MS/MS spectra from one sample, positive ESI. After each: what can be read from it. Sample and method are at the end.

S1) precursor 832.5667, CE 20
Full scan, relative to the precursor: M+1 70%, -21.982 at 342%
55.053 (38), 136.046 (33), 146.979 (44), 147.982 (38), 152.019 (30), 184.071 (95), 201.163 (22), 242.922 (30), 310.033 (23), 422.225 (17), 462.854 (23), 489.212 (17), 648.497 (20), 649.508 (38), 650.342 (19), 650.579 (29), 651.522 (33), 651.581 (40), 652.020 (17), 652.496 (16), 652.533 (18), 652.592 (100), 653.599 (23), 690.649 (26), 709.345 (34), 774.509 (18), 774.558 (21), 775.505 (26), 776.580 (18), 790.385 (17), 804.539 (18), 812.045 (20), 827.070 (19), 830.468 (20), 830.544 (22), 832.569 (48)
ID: Mass differences fit C2H4 to 804.539. Fragments with one fitting formula: 55.053 C4H7+. Observed at 15.0 min.

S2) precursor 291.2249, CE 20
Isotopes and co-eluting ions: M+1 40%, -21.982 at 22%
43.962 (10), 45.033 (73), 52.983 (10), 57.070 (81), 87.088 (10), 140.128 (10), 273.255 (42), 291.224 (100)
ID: Fragments with one fitting formula: 57.070 C4H9+, 45.033 C2H5O+. Observed at 15.8 min.

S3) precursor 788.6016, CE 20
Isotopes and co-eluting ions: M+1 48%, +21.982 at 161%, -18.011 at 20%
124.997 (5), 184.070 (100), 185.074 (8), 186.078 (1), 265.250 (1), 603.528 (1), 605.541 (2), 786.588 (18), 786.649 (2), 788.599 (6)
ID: Best ion formula, uncertain: C44H85NO8P+. Class: Glycerophospholipids. The selected precursor is its M+2 isotope peak. Observed at 15.4 min.

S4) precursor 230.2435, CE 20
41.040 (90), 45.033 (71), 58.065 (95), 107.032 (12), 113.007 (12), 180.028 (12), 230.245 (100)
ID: Best ion formula, uncertain: C14H32NO+. A better scan would help confirm this. Observed at 15.3 min.
Peak assignments: m/z 41.040 C3H5+; m/z 45.033 C2H5O+; m/z 58.065 C3H8N+; m/z 230.245 C14H32NO+ precursor

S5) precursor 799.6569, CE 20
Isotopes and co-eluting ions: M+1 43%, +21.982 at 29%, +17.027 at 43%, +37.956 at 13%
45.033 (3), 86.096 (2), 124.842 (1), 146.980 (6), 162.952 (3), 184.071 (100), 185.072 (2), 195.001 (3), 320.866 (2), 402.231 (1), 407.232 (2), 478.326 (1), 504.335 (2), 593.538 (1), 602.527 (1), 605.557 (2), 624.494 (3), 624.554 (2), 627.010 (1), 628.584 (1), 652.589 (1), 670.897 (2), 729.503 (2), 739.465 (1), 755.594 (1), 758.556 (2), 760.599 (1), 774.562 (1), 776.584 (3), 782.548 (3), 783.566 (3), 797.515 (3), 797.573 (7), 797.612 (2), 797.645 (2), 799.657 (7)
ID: Likely the lipid SM 41:2;O2 (C46H91N2O6P, [M+H]+). A better scan would help confirm this. Observed at 15.8 min.
Peak assignments: m/z 184.071 C5H15NO4P+; m/z 799.657 C46H92N2O6P+ precursor

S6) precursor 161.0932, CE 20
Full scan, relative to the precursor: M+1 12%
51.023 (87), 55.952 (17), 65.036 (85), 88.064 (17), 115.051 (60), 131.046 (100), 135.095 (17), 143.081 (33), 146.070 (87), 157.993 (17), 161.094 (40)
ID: Formula candidates: C9H14NaO+, score 0.08. Mass differences fit C2H6O to 115.051. Observed at 15.5 min.

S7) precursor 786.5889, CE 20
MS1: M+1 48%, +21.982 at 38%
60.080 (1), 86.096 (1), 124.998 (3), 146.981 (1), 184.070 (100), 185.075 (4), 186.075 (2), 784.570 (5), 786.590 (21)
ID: Best ion formula, uncertain: C44H85NO8P+. Class: Glycerophospholipids. A better scan would help confirm this. Observed at 15.7 min.
Peak assignments: m/z 184.070 C5H15NO4P+; m/z 786.590 C44H85NO8P+ precursor

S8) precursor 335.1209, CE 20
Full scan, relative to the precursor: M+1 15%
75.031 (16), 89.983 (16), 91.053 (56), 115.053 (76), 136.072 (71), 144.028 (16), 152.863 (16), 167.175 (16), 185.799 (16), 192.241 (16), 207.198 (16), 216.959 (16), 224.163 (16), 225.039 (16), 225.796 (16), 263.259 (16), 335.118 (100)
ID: Formula candidates: C16H19N2O6+, score 0.43. Observed at 15.8 min.

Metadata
Organism: Homo sapiens
Instrument: Bruker TIMS tof MS
Material: urine
Extract: untreated raw urine
Sample: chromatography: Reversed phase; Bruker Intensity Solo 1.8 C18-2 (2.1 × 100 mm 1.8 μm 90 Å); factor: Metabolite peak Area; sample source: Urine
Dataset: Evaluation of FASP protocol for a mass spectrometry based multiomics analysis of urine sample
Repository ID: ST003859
